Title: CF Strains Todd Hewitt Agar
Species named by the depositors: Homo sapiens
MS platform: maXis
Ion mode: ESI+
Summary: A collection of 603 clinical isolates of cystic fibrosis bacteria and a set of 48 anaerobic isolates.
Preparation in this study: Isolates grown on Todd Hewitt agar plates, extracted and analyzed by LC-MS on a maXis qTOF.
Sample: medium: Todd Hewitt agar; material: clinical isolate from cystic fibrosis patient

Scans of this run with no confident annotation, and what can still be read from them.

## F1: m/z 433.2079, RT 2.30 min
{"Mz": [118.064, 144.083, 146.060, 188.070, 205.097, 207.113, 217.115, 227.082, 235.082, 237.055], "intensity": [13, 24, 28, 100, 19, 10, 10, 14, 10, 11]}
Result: No formula scored well. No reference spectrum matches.

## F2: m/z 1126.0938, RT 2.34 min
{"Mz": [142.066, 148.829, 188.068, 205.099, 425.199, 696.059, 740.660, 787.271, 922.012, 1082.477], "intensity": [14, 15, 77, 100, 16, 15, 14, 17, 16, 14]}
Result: By mass alone: 142.066 C10H8N+. No formula scored well. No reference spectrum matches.

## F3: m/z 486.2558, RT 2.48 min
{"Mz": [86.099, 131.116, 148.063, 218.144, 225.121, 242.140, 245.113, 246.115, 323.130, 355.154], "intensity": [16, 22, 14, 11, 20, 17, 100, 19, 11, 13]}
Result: No formula scored well. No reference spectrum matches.

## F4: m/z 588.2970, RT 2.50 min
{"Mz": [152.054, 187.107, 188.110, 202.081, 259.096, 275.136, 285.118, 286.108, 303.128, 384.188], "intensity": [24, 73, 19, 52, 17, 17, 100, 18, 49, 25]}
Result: C24H42N7O10+; most likely C24H41N7O10 as [M+H]+. No structure assigned. A better scan would help confirm this.
Peak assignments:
m/z 152.054 C4H10NO5+
m/z 187.107 C8H15N2O3+
m/z 202.081 C7H12N3O4+

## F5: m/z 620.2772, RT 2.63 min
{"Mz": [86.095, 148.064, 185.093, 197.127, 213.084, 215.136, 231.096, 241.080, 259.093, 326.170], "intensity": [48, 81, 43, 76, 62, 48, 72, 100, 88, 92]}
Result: By mass alone: 86.095 C5H12N+. No formula scored well. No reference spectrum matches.

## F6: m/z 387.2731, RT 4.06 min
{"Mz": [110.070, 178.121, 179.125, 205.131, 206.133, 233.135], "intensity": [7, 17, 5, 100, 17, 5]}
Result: The ion is C20H36N4NaO2+. A better scan would help confirm this.
Peak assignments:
m/z 110.070 C5H8N3+
m/z 178.121 C11H16NO+
m/z 205.131 C10H18N2NaO+ (loss of C10H18N2O)
m/z 233.135 C10H18N4NaO+ (loss of C10H18O)

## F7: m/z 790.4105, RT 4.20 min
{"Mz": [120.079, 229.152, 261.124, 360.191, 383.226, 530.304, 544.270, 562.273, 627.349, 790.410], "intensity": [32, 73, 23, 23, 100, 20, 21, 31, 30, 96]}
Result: Tentatively CCC(C)C(NC(=O)C1CCCN1C(=O)CNC(=O)C1CCCN1C(=O)C(Cc1ccccc1)NC(=O)C1CCCN1C(=O)C(N)Cc1ccc(O)cc1)C(=O)O or a related isomer (C41H55N7O9, [M+H]+).
Ranked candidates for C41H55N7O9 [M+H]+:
CCC(C)C(NC(=O)C1CCCN1C(=O)CNC(=O)C1CCCN1C(=O)C(Cc1ccccc1)NC(=O)C1CCCN1C(=O)C(N)Cc1ccc(O)cc1)C(=O)O 68%
not listed 32%
Peak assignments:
m/z 120.079 C8H10N+
m/z 261.124 C14H17N2O3+
m/z 790.410 precursor

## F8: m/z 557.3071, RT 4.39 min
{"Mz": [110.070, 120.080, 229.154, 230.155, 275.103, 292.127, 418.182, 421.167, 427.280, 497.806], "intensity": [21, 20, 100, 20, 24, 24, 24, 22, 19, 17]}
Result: No formula scored well. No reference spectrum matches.

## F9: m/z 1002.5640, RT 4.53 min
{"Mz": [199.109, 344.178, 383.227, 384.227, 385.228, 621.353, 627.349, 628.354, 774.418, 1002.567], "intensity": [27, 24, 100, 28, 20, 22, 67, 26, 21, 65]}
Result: Best ion formula, uncertain: C50H84NO19+.
Peak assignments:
m/z 199.109 C14H15O+
m/z 383.227 C17H35O9+
m/z 774.418 C38H64NO15+
m/z 1002.567 precursor

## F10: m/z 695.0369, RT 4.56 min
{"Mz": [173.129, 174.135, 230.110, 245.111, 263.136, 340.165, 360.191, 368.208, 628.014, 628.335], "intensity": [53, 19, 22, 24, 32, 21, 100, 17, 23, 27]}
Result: No formula scored well. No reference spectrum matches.

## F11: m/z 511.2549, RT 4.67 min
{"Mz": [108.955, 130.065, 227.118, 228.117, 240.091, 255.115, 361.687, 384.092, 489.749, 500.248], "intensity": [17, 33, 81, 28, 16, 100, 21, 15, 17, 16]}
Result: C27H35N4O6+; most likely C27H34N4O6 as [M+H]+. No structure assigned. A better scan would help confirm this.
Peak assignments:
m/z 130.065 C9H8N+
m/z 227.118 C14H15N2O+
m/z 228.117 C6H18N3O6+
m/z 255.115 C20H15+

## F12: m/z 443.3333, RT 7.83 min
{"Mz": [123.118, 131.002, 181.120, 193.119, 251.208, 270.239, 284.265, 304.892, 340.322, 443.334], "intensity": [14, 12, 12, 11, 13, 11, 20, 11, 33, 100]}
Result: By mass alone: 123.118 C9H15+. No formula scored well. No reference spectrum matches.

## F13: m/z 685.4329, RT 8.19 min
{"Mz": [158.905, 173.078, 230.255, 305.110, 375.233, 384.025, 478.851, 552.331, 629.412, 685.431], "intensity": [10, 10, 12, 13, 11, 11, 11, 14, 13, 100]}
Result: Best ion formula, uncertain: C42H63NaO4P+. Another ion of the same compound would help confirm this.

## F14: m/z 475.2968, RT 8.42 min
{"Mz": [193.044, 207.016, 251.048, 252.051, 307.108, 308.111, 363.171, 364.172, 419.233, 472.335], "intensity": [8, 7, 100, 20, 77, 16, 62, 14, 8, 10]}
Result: Best ion formula, uncertain: C28H44O4P+. A better scan would help confirm this.

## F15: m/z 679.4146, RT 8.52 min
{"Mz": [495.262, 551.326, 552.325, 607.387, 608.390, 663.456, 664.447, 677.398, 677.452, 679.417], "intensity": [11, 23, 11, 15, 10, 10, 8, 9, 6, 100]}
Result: Best ion formula, uncertain: C39H60NaO8+. Another ion of the same compound would help confirm this.
